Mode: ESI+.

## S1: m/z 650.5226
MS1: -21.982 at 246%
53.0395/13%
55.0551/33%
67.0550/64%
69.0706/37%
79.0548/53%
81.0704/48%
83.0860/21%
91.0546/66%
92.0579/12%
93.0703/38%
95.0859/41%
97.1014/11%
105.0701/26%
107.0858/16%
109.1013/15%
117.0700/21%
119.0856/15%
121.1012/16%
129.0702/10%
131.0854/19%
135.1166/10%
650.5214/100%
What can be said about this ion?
Tentative composition C43H69O4+. It comes off at 416 s. Collision energy 40.

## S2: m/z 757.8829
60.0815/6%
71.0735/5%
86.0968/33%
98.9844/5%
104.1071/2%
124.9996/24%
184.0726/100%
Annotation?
Fragments with one fitting formula: 86.0968 C5H12N+, 60.0815 C3H10N+. It comes off at 425 s. Collision energy 40.

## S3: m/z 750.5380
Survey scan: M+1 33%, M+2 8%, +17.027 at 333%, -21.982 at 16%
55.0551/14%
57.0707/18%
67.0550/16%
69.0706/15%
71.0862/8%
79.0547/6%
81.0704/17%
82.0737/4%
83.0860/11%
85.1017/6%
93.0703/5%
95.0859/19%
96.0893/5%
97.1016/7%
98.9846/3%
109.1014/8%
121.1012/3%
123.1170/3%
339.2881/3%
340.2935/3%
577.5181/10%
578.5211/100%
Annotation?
Tentative composition C40H78O10P+. It comes off at 422 s. Collision energy 40.

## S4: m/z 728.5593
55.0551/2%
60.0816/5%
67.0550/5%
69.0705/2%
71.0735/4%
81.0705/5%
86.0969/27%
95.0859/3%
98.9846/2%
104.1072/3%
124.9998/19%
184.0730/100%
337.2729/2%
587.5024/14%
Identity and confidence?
Tentative composition C41H79NO7P+. Estimated probability 0.84. The spectrum may be mixed. It comes off at 421 s. Collision energy 40.
Peak assignments: 587.5024: C38H67O4+ loss of C3H12NO3P; 124.9998: C2H6O4P+; 86.0969: C5H12N+; 81.0705: C6H9+; 67.0550: C5H7+; 60.0816: C3H10N+

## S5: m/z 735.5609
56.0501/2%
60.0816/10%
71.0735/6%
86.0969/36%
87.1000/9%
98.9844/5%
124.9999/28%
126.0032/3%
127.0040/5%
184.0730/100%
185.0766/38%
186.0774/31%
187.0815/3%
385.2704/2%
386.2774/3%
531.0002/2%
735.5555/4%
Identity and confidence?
Fragments with one fitting formula: 86.0969 C5H12N+, 60.0816 C3H10N+. Formula candidates: C39H80N2O8P+ (87% of fragment height). It comes off at 420 s. Collision energy 40.

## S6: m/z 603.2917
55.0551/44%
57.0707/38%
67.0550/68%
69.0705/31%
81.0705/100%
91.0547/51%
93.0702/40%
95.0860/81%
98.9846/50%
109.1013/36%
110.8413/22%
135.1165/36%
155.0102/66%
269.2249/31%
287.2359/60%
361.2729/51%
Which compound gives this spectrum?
A weak lead: LPI 20:4, C29H49O12P, [M+H-H2O]+. Estimated probability 0.54. It comes off at 410 s. Collision energy 40.
Peak assignments: 361.2729: C23H37O3+; 155.0102: C3H8O5P+; 135.1165: C10H15+; 109.1013: C8H13+; 98.9846: H4O4P+; 95.0860: C7H11+; 93.0702: C7H9+; 91.0547: C7H7+; 81.0705: C6H9+; 69.0705: C5H9+; 67.0550: C5H7+; 57.0707: C4H9+; 55.0551: C4H7+

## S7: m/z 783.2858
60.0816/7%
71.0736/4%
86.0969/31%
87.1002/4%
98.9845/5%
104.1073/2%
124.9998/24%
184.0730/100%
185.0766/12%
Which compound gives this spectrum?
Fragments with one fitting formula: 86.0969 C5H12N+, 60.0816 C3H10N+. The spectrum may be mixed. It comes off at 411 s. Collision energy 40.

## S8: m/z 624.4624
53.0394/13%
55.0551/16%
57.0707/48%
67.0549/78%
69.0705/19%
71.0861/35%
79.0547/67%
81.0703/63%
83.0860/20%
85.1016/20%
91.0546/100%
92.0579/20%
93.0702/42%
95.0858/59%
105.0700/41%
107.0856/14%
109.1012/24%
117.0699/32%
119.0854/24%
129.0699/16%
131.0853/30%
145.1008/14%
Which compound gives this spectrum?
Formula candidates: C39H62NO5+ (96% of fragment height). If C39H62NO5+: fragments: 145.1008 C11H13+, 131.0853 C10H11+, 129.0699 C10H9+, 119.0854 C9H11+, 117.0699 C9H9+, 109.1012 C8H13+, 107.0856 C8H11+, 105.0700 C8H9+, 95.0858 C7H11+, 93.0702 C7H9+, 91.0546 C7H7+, 85.1016 C6H13+, 83.0860 C6H11+, 81.0703 C6H9+, 79.0547 C6H7+, 71.0861 C5H11+, 69.0705 C5H9+, 67.0549 C5H7+, 57.0707 C4H9+, 55.0551 C4H7+, 53.0394 C4H5+. The spectrum may be mixed. It comes off at 412 s. Collision energy 40.

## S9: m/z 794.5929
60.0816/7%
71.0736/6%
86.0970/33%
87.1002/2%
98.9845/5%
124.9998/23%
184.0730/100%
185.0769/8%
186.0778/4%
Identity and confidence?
C42H85NO10P+; most likely C42H84NO10P as [M+H]+. No structure assigned. Class: Glycerophospholipids. Estimated probability 0.74. The spectrum may be mixed. It comes off at 410 s. Collision energy 40.
Peak assignments: 124.9998: C2H6O4P+; 98.9845: H4O4P+; 86.0970: C5H12N+; 60.0816: C3H10N+

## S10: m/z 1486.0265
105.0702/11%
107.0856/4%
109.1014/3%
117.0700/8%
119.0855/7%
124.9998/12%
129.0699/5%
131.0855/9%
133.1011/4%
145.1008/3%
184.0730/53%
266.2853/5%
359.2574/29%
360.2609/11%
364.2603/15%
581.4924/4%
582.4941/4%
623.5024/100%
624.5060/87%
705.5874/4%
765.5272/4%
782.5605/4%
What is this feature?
Fragments with one fitting formula: 131.0855 C10H11+, 119.0855 C9H11+, 117.0700 C9H9+, 105.0702 C8H9+. It comes off at 414 s. Collision energy 40.

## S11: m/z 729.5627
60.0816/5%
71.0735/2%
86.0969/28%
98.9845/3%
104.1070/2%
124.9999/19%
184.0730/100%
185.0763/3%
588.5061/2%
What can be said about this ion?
Tentative composition C41H79NO7P+. What was isolated is the M+1 isotope of that ion. Estimated probability 0.82. The spectrum may be mixed. It comes off at 423 s. Collision energy 40.

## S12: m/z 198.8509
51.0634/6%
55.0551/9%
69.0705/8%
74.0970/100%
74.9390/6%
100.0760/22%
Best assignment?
Unknown. The spectrum may be mixed. It comes off at 417 s. Collision energy 40.

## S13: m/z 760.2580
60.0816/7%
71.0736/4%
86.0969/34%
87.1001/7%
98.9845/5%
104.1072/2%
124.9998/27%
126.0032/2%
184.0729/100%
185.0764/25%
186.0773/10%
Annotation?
Fragments with one fitting formula: 86.0969 C5H12N+, 60.0816 C3H10N+. The spectrum may be mixed. It comes off at 428 s. Collision energy 40.

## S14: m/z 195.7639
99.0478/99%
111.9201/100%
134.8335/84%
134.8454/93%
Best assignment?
Reads as inorganic or metal-containing ion. Estimated probability 0.65. It comes off at 409 s. Collision energy 40.

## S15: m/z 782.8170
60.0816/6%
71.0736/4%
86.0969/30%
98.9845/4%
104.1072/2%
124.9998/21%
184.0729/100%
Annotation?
Fragments with one fitting formula: 86.0969 C5H12N+, 60.0816 C3H10N+. The spectrum may be mixed. It comes off at 410 s. Collision energy 40.

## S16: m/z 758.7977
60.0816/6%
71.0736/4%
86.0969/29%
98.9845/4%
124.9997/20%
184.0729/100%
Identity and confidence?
Fragments with one fitting formula: 86.0969 C5H12N+, 60.0816 C3H10N+. The spectrum may be mixed. It comes off at 427 s. Collision energy 40.

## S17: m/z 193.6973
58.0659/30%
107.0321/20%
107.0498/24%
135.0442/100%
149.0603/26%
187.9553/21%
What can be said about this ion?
Unknown. The spectrum may be mixed. It comes off at 426 s. Collision energy 40.

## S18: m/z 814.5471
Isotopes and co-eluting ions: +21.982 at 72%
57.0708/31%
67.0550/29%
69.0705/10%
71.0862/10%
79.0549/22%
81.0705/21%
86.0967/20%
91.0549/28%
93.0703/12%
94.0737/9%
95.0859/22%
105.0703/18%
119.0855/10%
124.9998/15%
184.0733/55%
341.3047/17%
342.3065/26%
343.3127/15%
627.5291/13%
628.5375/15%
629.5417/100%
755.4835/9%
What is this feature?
Fragments with one fitting formula: 119.0855 C9H11+, 105.0703 C8H9+, 95.0859 C7H11+, 93.0703 C7H9+, 91.0549 C7H7+, 86.0967 C5H12N+, 81.0705 C6H9+, 79.0549 C6H7+, 71.0862 C5H11+, 69.0705 C5H9+, 67.0550 C5H7+, 57.0708 C4H9+. It comes off at 424 s. Collision energy 40.

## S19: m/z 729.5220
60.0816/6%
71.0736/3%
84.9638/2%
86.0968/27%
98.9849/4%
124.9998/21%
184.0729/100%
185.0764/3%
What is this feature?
Fragments with one fitting formula: 86.0968 C5H12N+, 60.0816 C3H10N+. It comes off at 429 s. Collision energy 40.

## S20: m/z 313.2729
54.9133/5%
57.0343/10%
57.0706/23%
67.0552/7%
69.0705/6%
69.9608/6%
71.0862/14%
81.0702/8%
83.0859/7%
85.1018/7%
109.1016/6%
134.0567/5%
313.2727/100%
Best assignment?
Probably MG 16:0, C19H38O4, as [M+H-H2O]+. Estimated probability 0.88. It comes off at 426 s. Collision energy 40.
Peak assignments: 313.2727: C19H37O3+ (precursor); 109.1016: C8H13+; 85.1018: C6H13+; 83.0859: C6H11+; 81.0702: C6H9+; 71.0862: C5H11+; 69.0705: C5H9+; 67.0552: C5H7+; 57.0706: C4H9+; 57.0343: C3H5O+

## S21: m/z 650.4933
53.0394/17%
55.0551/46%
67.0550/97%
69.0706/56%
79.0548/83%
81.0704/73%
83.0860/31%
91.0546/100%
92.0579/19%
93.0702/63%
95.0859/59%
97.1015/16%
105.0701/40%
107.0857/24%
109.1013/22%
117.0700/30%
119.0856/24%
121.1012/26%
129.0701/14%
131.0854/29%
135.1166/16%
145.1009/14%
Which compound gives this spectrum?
Fragments with one fitting formula: 145.1009 C11H13+, 135.1166 C10H15+, 131.0854 C10H11+, 129.0701 C10H9+, 121.1012 C9H13+, 119.0856 C9H11+, 117.0700 C9H9+, 109.1013 C8H13+, 107.0857 C8H11+, 105.0701 C8H9+, 97.1015 C7H13+, 95.0859 C7H11+, 93.0702 C7H9+, 91.0546 C7H7+, 83.0860 C6H11+, 81.0704 C6H9+, 79.0548 C6H7+, 69.0706 C5H9+, 67.0550 C5H7+, 55.0551 C4H7+, 53.0394 C4H5+. Formula candidates: C45H64NO2+ (97% of fragment height). The spectrum may be mixed. It comes off at 421 s. Collision energy 40.

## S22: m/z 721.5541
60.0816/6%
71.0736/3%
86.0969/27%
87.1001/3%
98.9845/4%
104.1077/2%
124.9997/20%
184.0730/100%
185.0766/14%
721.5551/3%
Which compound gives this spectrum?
Tentative composition C39H79NO8P+. Class: Glycerophospholipids. What was isolated is the M+1 isotope of that ion. Estimated probability 0.88. It comes off at 422 s. Collision energy 40.

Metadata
Source: Mus musculus
Instrument: Thermo Q Exactive Plus Orbitrap
Material: heart
Treatment: transverse aortic constriction
Genotype: Fgf21 floxed control (wild type)
Method: positive ion mode, reversed phase C18
Time: 2 weeks post-surgery
Sample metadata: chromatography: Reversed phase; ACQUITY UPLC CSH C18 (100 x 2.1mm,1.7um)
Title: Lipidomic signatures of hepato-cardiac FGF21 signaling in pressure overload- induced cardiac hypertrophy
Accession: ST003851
